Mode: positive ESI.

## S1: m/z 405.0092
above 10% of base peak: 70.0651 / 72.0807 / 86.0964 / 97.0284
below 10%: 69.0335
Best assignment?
[M+H]+ of C9H14N2O12P2, probably Uridine 5'-diphosphate, O=c1ccn(C2OC(COP(=O)(O)OP(=O)(O)O)C(O)C2O)c(=O)[nH]1. Class: Pyrimidine nucleotides. Retention 95 s.
Candidates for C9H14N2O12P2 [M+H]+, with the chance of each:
0.73 Uridine 5'-diphosphate, O=c1ccn(C2OC(COP(=O)(O)OP(=O)(O)O)C(O)C2O)c(=O)[nH]1
0.27 something else
Assigned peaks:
m/z 97.0284 C5H5O2+
m/z 86.0964 C5H12N+
m/z 72.0807 C4H10N+
m/z 70.0651 C4H8N+
m/z 69.0335 C4H5O+

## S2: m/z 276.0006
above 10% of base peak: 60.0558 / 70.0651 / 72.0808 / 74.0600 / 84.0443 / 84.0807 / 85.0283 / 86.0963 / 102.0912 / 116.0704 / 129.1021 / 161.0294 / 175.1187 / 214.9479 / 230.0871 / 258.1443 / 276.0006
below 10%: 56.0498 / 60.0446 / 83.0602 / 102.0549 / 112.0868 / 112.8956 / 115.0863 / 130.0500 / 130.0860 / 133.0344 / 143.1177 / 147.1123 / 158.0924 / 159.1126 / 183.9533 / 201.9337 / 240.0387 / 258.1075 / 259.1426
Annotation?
Ion formula probably C5H13KNNaO6P+. Another ion of the same compound would help confirm this. Retention 19 s.
Assigned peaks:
m/z 276.0006 C5H13KNNaO6P+ precursor
m/z 214.9479 C3H6KNaO5P+ (C2H7NO lost)
m/z 183.9533 C2H5KNNaO3P+ (C3H8O3 lost)
m/z 130.0500 C5H8NO3+ (H5KNaO3P lost)
m/z 116.0704 C5H10NO2+ (H3KNaO4P lost)
m/z 102.0912 C5H12NO+ (HKNaO5P lost)
m/z 102.0549 C4H8NO2+ (CH5KNaO4P lost)
m/z 85.0283 C4H5O2+ (CH8KNNaO4P lost)
m/z 84.0807 C5H10N+ (H3KNaO6P lost)
m/z 84.0443 C4H6NO+ (CH7KNaO5P lost)
m/z 74.0600 C3H8NO+
m/z 72.0808 C4H10N+
m/z 70.0651 C4H8N+
m/z 60.0446 C2H6NO+
m/z 56.0498 C3H6N+

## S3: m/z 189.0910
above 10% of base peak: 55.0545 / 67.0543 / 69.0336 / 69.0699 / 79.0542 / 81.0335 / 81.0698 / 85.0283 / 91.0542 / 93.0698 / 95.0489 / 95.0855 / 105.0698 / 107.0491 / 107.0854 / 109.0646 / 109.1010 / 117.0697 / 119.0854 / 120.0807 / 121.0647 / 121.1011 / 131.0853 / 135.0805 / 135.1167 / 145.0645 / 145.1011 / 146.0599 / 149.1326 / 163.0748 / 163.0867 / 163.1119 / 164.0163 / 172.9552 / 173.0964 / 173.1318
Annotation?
Neutral losses: CO2 to 145.1011. Fragments with one fitting formula: 145.1011 C11H13+, 135.0805 C9H11O+, 131.0853 C10H11+, 121.0647 C8H9O+, 120.0807 C8H10N+, 119.0854 C9H11+, 117.0697 C9H9+, 109.1010 C8H13+, 109.0646 C7H9O+, 107.0854 C8H11+, 107.0491 C7H7O+, 105.0698 C8H9+, 95.0855 C7H11+, 95.0489 C6H7O+, 93.0698 C7H9+, 91.0542 C7H7+, 85.0283 C4H5O2+, 81.0698 C6H9+, 81.0335 C5H5O+, 79.0542 C6H7+, 69.0699 C5H9+, 69.0336 C4H5O+, 67.0543 C5H7+, 55.0545 C4H7+. Possible markers: 120.0807 (phenylalanine immonium), 91.0542 (benzyl or tropylium). Retention 11 s.

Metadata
Sample origin: Mus musculus
MS platform: Q Exactive
Health: Chagas disease (infected)
Stomach position: middle
Time: 89 days
Method: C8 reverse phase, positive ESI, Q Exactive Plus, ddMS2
Material: stomach tissue
Study: Mice GIMap Stomach Positive
